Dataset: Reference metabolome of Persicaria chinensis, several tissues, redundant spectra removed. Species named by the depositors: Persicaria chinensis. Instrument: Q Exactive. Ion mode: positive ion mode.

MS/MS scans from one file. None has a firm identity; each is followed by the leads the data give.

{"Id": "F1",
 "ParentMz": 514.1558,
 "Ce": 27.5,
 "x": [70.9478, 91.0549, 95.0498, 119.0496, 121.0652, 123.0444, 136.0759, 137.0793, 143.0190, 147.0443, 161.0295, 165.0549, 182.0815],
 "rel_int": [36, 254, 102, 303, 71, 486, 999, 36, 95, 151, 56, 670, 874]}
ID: Low-mass fragments fit 136.0759 C8H10NO+, 123.0444 C7H7O2+, 121.0652 C8H9O+, 95.0498 C6H7O+. No formula scored well. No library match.

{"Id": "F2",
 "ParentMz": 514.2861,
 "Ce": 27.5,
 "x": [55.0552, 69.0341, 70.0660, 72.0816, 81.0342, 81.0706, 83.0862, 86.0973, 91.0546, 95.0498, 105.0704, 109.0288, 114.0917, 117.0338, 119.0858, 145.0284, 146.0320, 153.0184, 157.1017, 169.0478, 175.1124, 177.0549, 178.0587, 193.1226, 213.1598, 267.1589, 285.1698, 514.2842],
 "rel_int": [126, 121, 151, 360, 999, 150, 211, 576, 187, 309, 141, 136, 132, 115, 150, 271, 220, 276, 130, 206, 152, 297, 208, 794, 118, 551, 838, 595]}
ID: Low-mass fragments fit 157.1017 C12H13+, 119.0858 C9H11+, 114.0917 C6H12NO+, 109.0288 C6H5O2+, 105.0704 C8H9+, 95.0498 C6H7O+, 91.0546 C7H7+. No formula scored well. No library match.

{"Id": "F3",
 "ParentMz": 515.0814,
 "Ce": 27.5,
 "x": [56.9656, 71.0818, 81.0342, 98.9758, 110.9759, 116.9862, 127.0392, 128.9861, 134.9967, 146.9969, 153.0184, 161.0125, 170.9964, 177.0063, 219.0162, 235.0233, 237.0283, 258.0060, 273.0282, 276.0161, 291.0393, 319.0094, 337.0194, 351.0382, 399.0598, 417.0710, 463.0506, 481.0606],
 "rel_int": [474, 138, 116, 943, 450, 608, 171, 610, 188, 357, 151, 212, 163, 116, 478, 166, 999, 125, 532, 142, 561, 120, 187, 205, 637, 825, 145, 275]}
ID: Low-mass fragments fit 127.0392 C6H7O3+. No formula scored well. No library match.

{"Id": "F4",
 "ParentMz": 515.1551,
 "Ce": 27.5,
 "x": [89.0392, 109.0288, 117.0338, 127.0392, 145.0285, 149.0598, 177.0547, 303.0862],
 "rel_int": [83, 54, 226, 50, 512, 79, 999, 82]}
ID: Ion C26H27O11+, likely [M+H]+ of C26H26O11; structure open. Likely class: Cinnamic acids and derivatives. Confidence 0.70.
Annotated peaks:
89.0392: C7H5+
109.0288: C6H5O2+
117.0338: C8H5O+
127.0392: C6H7O3+
145.0285: C9H5O2+
149.0598: C9H9O2+
177.0547: C10H9O3+
303.0862: C16H15O6+
Structure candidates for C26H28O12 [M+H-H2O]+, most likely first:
COc1cc(C=CC(=O)OC2C(O)C(O)C(O)C(OC(=O)C=Cc3ccc(O)c(OC)c3)C2O)ccc1O, p=9%
COc1cc(C=CC(=O)OC2C(O)C(O)C(OC(=O)C=Cc3ccc(O)c(OC)c3)C(O)C2O)ccc1O, p=6%
none of these, p=85%

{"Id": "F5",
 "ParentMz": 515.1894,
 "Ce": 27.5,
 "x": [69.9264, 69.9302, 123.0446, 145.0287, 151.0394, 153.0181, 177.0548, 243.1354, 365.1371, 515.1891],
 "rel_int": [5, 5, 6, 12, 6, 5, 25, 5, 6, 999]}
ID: Tentative composition C25H32NaO10+. Confidence 0.85.
Annotated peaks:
123.0446: C7H7O2+
145.0287: C9H5O2+
151.0394: C8H7O3+
153.0181: C7H5O4+
177.0548: C10H9O3+
243.1354: C14H20NaO2+
365.1371: C20H22NaO5+
515.1891: precursor

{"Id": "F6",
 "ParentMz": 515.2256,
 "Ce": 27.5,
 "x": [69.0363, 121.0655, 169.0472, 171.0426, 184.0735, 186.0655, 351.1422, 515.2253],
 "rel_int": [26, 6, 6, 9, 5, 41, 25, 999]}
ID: Tentative composition C26H36NaO9+. Confidence 0.74.
Annotated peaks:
121.0655: C8H9O+
169.0472: C6H10NaO4+
171.0426: C9H8NaO2+
184.0735: C9H12O4+•
186.0655: C10H11NaO2+•
351.1422: C16H24NaO7+
515.2253: precursor

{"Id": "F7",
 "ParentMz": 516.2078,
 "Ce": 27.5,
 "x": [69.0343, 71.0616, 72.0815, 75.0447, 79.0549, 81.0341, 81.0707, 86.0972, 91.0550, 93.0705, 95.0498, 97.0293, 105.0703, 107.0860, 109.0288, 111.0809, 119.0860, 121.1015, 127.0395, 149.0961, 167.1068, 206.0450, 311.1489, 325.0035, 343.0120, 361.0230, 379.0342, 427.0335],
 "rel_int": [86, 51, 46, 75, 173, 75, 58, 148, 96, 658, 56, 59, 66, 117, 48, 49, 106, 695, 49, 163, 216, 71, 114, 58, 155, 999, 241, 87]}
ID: Composition C23H34NO12+; not identified further. Confidence 1.00.
Annotated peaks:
69.0343: C4H5O+
75.0447: C3H7O2+
79.0549: C6H7+
81.0341: C5H5O+
81.0707: C6H9+
91.0550: C7H7+
93.0705: C7H9+
95.0498: C6H7O+
97.0293: C5H5O2+
105.0703: C8H9+
107.0860: C8H11+
109.0288: C6H5O2+
111.0809: C7H11O+
119.0860: C9H11+
121.1015: C9H13+
127.0395: C6H7O3+
149.0961: C10H13O+
167.1068: C10H15O2+
206.0450: C10H8NO4+
311.1489: C16H23O6+

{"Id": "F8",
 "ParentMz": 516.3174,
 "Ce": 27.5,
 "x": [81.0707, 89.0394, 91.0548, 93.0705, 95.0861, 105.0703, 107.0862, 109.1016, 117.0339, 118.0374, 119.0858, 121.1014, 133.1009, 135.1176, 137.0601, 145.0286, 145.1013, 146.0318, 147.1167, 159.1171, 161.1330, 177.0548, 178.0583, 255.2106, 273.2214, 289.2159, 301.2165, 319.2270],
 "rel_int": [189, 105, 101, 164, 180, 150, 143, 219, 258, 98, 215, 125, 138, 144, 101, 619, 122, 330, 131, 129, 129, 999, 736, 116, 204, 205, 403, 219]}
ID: Tentative composition C26H46NO9+. Confidence 0.57.
Annotated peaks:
81.0707: C6H9+
89.0394: C7H5+
91.0548: C7H7+
93.0705: C7H9+
95.0861: C7H11+
105.0703: C8H9+
107.0862: C8H11+
109.1016: C8H13+
117.0339: C8H5O+
119.0858: C9H11+
121.1014: C9H13+
133.1009: C10H13+
135.1176: C10H15+
137.0601: C8H9O2+
145.0286: C9H5O2+
145.1013: C11H13+
147.1167: C11H15+
159.1171: C12H15+
161.1330: C12H17+
177.0548: C10H9O3+
255.2106: C19H27+
273.2214: C19H29O+
289.2159: C19H29O2+
319.2270: C20H31O3+

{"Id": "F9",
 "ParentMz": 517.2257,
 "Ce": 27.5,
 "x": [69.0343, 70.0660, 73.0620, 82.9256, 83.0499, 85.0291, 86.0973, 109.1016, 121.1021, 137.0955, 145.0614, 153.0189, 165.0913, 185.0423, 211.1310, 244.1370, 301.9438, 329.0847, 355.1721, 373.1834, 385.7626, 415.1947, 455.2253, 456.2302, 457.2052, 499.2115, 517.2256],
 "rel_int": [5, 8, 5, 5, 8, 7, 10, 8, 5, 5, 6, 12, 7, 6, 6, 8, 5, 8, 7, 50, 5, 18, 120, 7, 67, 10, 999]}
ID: Losses from the precursor: C2H4O2 to 457.2052. Low-mass fragments fit 165.0913 C10H13O2+, 145.0614 C5H9N2O3+, 109.1016 C8H13+. Candidate ion formulas, none certain: C20H33N6O10+ 0.09. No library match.

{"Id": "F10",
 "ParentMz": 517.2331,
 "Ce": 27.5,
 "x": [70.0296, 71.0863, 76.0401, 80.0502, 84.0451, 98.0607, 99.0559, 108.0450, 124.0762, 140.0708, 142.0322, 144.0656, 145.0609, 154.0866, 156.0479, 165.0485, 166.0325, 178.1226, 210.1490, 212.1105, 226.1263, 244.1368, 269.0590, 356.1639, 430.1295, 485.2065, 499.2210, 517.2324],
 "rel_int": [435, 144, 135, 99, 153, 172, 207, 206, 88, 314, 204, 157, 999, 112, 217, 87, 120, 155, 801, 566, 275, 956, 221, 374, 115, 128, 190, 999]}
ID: Losses from the precursor: CH4O to 485.2065. Low-mass fragments fit 154.0866 C8H12NO2+, 145.0609 C5H9N2O3+, 144.0656 C6H10NO3+, 140.0708 C7H10NO2+, 124.0762 C7H10NO+, 108.0450 C6H6NO+, 99.0559 C4H7N2O+. Candidate ion formulas, none certain: C22H37N4O8S+ 0.22. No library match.

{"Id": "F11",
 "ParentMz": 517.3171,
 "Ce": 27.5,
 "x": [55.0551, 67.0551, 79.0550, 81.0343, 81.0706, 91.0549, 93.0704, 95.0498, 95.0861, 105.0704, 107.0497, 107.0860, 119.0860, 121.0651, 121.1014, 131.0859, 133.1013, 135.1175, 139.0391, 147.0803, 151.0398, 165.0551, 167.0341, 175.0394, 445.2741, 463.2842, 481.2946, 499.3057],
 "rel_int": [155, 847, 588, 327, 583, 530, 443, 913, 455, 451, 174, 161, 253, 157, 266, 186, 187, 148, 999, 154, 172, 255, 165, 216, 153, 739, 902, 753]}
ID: Tentative composition C30H45O7+. Confidence 0.79.
Annotated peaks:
55.0551: C4H7+
67.0551: C5H7+
79.0550: C6H7+
81.0343: C5H5O+
81.0706: C6H9+
91.0549: C7H7+
93.0704: C7H9+
95.0498: C6H7O+
95.0861: C7H11+
105.0704: C8H9+
107.0497: C7H7O+
107.0860: C8H11+
119.0860: C9H11+
121.0651: C8H9O+
121.1014: C9H13+
131.0859: C10H11+
133.1013: C10H13+
135.1175: C10H15+
139.0391: C7H7O3+
147.0803: C10H11O+
151.0398: C8H7O3+
165.0551: C9H9O3+
167.0341: C8H7O4+
175.0394: C10H7O3+
445.2741: C30H37O3+ loss of H8O4
463.2842: C30H39O4+ loss of 3 H2O
481.2946: C30H41O5+ loss of 2 H2O
499.3057: C30H43O6+ loss of H2O

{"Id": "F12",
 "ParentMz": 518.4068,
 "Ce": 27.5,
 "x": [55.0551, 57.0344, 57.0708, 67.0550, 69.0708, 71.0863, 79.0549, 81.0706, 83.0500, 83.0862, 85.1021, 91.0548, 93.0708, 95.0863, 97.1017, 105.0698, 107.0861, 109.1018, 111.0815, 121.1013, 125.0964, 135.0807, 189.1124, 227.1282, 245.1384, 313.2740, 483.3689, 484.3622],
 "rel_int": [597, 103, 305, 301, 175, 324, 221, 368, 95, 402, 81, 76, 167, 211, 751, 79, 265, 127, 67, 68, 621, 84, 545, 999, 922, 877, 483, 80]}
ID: Tentative composition C28H56NO7+.
Annotated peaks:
55.0551: C4H7+
57.0344: C3H5O+
57.0708: C4H9+
67.0550: C5H7+
69.0708: C5H9+
71.0863: C5H11+
79.0549: C6H7+
81.0706: C6H9+
83.0500: C5H7O+
83.0862: C6H11+
85.1021: C6H13+
91.0548: C7H7+
93.0708: C7H9+
95.0863: C7H11+
97.1017: C7H13+
105.0698: C8H9+
107.0861: C8H11+
109.1018: C8H13+
111.0815: C7H11O+
121.1013: C9H13+
125.0964: C8H13O+
135.0807: C9H11O+
189.1124: C9H17O4+
227.1282: C12H19O4+
245.1384: C12H21O5+
313.2740: C19H37O3+
483.3689: C28H51O6+ loss of H2O + NH3

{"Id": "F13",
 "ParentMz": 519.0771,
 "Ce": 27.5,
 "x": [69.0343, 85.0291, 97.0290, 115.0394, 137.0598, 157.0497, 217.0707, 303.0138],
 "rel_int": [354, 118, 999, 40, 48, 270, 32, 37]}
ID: Tentative composition C23H19O14+. Confidence 0.51.
Annotated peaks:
69.0343: C4H5O+
85.0291: C4H5O2+
97.0290: C5H5O2+
115.0394: C5H7O3+
137.0598: C8H9O2+
157.0497: C7H9O4+

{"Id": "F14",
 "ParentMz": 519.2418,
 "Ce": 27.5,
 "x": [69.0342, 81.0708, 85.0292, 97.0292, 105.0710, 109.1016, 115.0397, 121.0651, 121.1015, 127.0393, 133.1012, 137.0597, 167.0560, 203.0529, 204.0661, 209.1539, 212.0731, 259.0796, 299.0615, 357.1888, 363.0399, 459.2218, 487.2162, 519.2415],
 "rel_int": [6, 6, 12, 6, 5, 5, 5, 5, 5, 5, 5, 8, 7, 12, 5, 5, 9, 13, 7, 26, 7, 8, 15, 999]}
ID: Tentative composition C22H40NaO12+. Confidence 0.85.
Annotated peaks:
69.0342: C4H5O+
81.0708: C6H9+
85.0292: C4H5O2+
97.0292: C5H5O2+
109.1016: C8H13+
115.0397: C5H7O3+
121.0651: C8H9O+
121.1015: C9H13+
127.0393: C6H7O3+
133.1012: C10H13+
137.0597: C8H9O2+
167.0560: C5H11O6+
203.0529: C6H12NaO6+
209.1539: C13H21O2+
259.0796: C9H16NaO7+
299.0615: C9H15O11+
357.1888: C16H30NaO7+
459.2218: C20H36NaO10+ loss of C2H4O2
487.2162: C21H36NaO11+ loss of CH4O
519.2415: precursor
Structure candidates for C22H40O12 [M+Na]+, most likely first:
CCCCCCCCCC(=O)OC1C(OC2(CO)OC(CO)C(O)C2O)OC(CO)C(O)C1O, p=13%
CCCCCCCCCC(=O)OC1C(OC2OC(CO)C(O)C(O)C2O)OC(CO)C(O)C1O, p=10%
CCCCCCCCCC(=O)OCC1OC(OC2(CO)OC(CO)C(O)C2O)C(O)C(O)C1O, p=8%
CC(C)CCCCCCC(=O)OCC1OC(OC2OC(CO)C(O)C(O)C2O)C(O)C(O)C1O, p=4%
none of these, p=65%

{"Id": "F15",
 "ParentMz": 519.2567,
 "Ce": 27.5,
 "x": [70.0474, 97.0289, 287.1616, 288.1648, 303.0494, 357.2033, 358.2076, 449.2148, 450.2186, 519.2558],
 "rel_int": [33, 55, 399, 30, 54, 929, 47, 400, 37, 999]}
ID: Tentative composition C26H40NaO9+. Confidence 0.80.
Annotated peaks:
97.0289: C5H5O2+
287.1616: C16H24NaO3+
357.2033: C20H30NaO4+
449.2148: C22H34NaO8+ loss of C4H6O
519.2558: precursor

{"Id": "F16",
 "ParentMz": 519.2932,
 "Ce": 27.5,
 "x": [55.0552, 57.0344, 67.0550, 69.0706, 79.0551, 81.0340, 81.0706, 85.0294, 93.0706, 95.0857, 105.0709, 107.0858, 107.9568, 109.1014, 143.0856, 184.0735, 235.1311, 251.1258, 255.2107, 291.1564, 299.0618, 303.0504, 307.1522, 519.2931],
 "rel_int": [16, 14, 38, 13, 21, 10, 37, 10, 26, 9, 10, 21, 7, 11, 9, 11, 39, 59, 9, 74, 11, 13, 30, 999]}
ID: Ion C27H44NaO8+, likely [M+Na]+ of C27H44O8; structure open. Confidence 0.75.
Annotated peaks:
55.0552: C4H7+
57.0344: C3H5O+
67.0550: C5H7+
69.0706: C5H9+
79.0551: C6H7+
81.0340: C5H5O+
81.0706: C6H9+
85.0294: C4H5O2+
93.0706: C7H9+
95.0857: C7H11+
105.0709: C8H9+
107.0858: C8H11+
109.1014: C8H13+
143.0856: C11H11+
184.0735: C9H12O4+•
235.1311: C12H20NaO3+
251.1258: C12H20NaO4+
255.2107: C19H27+
291.1564: C15H24NaO4+
307.1522: C15H24NaO5+
519.2931: precursor

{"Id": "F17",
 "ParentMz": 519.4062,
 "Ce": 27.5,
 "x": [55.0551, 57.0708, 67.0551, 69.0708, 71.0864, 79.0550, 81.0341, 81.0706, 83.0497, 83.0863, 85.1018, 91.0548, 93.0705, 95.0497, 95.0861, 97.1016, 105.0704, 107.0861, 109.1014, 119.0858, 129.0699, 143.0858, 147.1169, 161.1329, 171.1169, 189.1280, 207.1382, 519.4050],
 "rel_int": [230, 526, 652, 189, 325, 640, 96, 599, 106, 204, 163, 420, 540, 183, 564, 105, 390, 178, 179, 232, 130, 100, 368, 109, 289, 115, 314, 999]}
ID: Tentative composition C32H55O5+. Confidence 0.85.
Annotated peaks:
55.0551: C4H7+
57.0708: C4H9+
67.0551: C5H7+
69.0708: C5H9+
71.0864: C5H11+
79.0550: C6H7+
81.0341: C5H5O+
81.0706: C6H9+
83.0497: C5H7O+
83.0863: C6H11+
85.1018: C6H13+
91.0548: C7H7+
93.0705: C7H9+
95.0497: C6H7O+
95.0861: C7H11+
97.1016: C7H13+
105.0704: C8H9+
107.0861: C8H11+
109.1014: C8H13+
119.0858: C9H11+
129.0699: C10H9+
143.0858: C11H11+
147.1169: C11H15+
161.1329: C12H17+
171.1169: C13H15+
189.1280: C13H17O+
207.1382: C13H19O2+
519.4050: precursor

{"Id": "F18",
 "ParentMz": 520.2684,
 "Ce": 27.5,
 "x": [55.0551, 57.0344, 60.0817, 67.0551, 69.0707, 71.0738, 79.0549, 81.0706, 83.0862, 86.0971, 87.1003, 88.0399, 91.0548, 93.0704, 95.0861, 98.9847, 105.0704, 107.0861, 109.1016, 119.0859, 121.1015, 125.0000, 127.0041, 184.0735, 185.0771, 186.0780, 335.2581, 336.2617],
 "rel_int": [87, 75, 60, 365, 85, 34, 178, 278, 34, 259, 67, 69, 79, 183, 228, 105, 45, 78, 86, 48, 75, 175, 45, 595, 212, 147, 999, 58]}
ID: Tentatively the lipid LPS 18:3 (C24H42NO9P, [M+H]+). Confidence 0.51.
Annotated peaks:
55.0551: C4H7+
57.0344: C3H5O+
60.0817: C3H10N+
67.0551: C5H7+
69.0707: C5H9+
79.0549: C6H7+
81.0706: C6H9+
86.0971: C5H12N+
88.0399: C3H6NO2+
91.0548: C7H7+
93.0704: C7H9+
95.0861: C7H11+
98.9847: H4O4P+
105.0704: C8H9+
107.0861: C8H11+
109.1016: C8H13+
119.0859: C9H11+
121.1015: C9H13+
125.0000: C2H6O4P+
184.0735: C5H15NO4P+
335.2581: C21H35O3+

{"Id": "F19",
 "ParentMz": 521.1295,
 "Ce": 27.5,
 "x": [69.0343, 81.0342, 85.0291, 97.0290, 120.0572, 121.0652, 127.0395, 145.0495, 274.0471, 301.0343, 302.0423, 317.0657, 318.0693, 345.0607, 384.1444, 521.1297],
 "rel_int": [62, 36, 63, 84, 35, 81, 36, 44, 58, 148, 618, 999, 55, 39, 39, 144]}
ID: Ion C24H25O13+, likely [M+H]+ of C24H24O13; structure open. Likely class: Flavonoids. Confidence 0.94.
Annotated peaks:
69.0343: C4H5O+
85.0291: C4H5O2+
97.0290: C5H5O2+
121.0652: C8H9O+
145.0495: C6H9O4+
301.0343: C15H9O7+
302.0423: C15H10O7+•
317.0657: C16H13O7+
521.1297: precursor
Structure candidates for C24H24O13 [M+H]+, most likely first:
isorhamnetin 3-(6''-acetylgalactoside), COc1cc(-c2oc3cc(O)cc(O)c3c(=O)c2OC2OC(COC(C)=O)C(O)C(O)C2O)ccc1O, p=15%
none of these, p=85%
